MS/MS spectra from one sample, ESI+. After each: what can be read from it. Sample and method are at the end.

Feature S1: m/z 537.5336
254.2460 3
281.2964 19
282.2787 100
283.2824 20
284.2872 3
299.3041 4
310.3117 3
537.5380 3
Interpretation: Tentatively N-[2-(hexadecanoylamino)ethyl]hexadecanamide, CCCCCCCCCCCCCCCC(=O)NCCNC(=O)CCCCCCCCCCCCCCC or a related isomer (C34H68N2O2, [M+H]+). Likely class: Fatty Acyls. RT 5.5 min.
Structure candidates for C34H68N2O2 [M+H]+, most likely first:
- 0.67 N-[2-(hexadecanoylamino)ethyl]hexadecanamide, CCCCCCCCCCCCCCCC(=O)NCCNC(=O)CCCCCCCCCCCCCCC
- 0.33 none of these
Annotated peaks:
- 537.5380 precursor
- 282.2787 C18H36NO+
- 281.2964 C18H37N2+

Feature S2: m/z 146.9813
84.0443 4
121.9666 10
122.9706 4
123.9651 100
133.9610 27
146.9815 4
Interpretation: Reads as inorganic or metal-containing ion. RT 5.6 min.

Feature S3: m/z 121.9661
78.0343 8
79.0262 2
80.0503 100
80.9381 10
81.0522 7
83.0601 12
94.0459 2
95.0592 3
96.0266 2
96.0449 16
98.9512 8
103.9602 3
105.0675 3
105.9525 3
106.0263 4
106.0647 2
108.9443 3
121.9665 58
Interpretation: Reads as inorganic or metal-containing ion. A better scan would help confirm this. RT 5.7 min.

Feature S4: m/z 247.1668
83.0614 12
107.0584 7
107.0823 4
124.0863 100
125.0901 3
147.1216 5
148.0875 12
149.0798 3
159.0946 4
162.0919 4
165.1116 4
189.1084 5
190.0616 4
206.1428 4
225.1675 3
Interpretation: Composition C12H19N6+; not identified further. A better scan would help confirm this. RT 5.7 min.
Annotated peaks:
- 148.0875 C8H10N3+ (loss of C4H9N3)
- 124.0863 C6H10N3+ (loss of C6H9N3)
- 83.0614 C4H7N2+ (loss of C8H12N4)

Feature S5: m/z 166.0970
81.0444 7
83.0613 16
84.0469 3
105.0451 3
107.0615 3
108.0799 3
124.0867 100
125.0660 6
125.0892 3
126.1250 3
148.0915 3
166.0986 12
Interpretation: Likely formula C8H11N3O ([M+H]+, ion C8H12N3O+). RT 5.8 min.
Structure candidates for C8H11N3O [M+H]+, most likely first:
- 0.08 CC(=O)Nc1ccc(C)c(N)n1 (in silico)
- 0.04 CC(=O)Nc1cc(C)cc(N)n1 (in silico)
- 0.03 CC(=O)Nc1nc(N)ccc1C (in silico)
- 0.85 none of these
Annotated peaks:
- 166.0986 precursor
- 124.0867 C6H10N3+ (loss of C2H2O)
- 83.0613 C4H7N2+ (loss of C4H5NO)
- 81.0444 C4H5N2+ (loss of C4H7NO)

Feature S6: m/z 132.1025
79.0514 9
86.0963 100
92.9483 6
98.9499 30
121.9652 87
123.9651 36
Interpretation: Composition C6H14NO2+; not identified further. A better scan would help confirm this. Much of the strong signal is not assigned to this ion. RT 5.9 min.

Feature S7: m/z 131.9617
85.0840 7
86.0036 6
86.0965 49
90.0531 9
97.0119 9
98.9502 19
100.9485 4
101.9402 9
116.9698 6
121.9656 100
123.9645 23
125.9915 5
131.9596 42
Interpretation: Reads as inorganic or metal-containing ion. A better scan would help confirm this. RT 6.0 min.

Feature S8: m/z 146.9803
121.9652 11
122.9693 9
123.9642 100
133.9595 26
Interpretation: Reads as inorganic or metal-containing ion. RT 6.0 min.

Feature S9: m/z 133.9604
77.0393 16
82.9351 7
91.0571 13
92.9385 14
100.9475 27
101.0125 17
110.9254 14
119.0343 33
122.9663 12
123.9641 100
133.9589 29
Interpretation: Reads as inorganic or metal-containing ion. RT 6.0 min.

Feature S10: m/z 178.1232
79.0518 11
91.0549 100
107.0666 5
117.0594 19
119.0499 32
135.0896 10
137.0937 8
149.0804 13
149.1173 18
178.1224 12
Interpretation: Composition C11H16NO+; not identified further. A better scan would help confirm this. RT 6.0 min.
Structure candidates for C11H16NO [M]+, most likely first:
- 0.34 (2-formylphenyl)methyl-trimethylazanium, C[N+](C)(C)Cc1ccccc1C=O
- 0.22 (4-formylphenyl)methyl-trimethylazanium, C[N+](C)(C)Cc1ccc(C=O)cc1
- 0.05 trimethyl-(2-oxo-1-phenylethyl)azanium, C[N+](C)(C)C(C=O)c1ccccc1
- 0.04 trimethyl(phenacyl)azanium, C[N+](C)(C)CC(=O)c1ccccc1
- 0.35 none of these
Annotated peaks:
- 178.1224 precursor
- 119.0499 C8H7O+ (loss of C3H9N)
- 91.0549 C7H7+ (loss of C4H9NO)

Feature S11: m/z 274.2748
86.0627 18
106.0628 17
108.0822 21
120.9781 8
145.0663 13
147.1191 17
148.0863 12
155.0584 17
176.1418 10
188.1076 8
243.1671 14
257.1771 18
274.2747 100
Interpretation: Tentative composition C16H36NO2+. A better scan would help confirm this. RT 6.1 min.

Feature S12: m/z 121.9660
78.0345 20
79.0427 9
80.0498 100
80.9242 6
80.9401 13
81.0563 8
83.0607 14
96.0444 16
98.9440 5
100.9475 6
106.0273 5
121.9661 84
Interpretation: Reads as inorganic or metal-containing ion. A better scan would help confirm this. RT 6.2 min.

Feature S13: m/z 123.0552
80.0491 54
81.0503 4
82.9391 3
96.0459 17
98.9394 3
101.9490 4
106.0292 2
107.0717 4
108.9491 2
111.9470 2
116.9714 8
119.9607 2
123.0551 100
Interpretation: Likely Nicotinamide, NC(=O)c1cccnc1 (C6H6N2O, [M+H]+). Likely class: Pyridines and derivatives. A better scan would help confirm this. RT 6.2 min.
Structure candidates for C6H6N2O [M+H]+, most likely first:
- 0.88 Nicotinamide, NC(=O)c1cccnc1
- 0.12 none of these
Annotated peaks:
- 123.0551 precursor
- 106.0292 C6H4NO+ (loss of NH3)
- 96.0459 C5H6NO+ (loss of HCN)
- 80.0491 C5H6N+ (loss of HNCO)

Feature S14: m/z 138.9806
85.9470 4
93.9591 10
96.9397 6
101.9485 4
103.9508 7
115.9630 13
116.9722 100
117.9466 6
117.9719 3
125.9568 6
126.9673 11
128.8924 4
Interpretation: Reads as inorganic or metal-containing ion. RT 6.2 min.

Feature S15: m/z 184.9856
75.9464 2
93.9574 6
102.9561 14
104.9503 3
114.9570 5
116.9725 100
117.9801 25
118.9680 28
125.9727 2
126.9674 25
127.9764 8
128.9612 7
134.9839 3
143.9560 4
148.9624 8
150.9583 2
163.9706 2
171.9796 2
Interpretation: Reads as inorganic or metal-containing ion. RT 6.3 min.

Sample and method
Source: Mus musculus
Mass spectrometer: maXis
Sample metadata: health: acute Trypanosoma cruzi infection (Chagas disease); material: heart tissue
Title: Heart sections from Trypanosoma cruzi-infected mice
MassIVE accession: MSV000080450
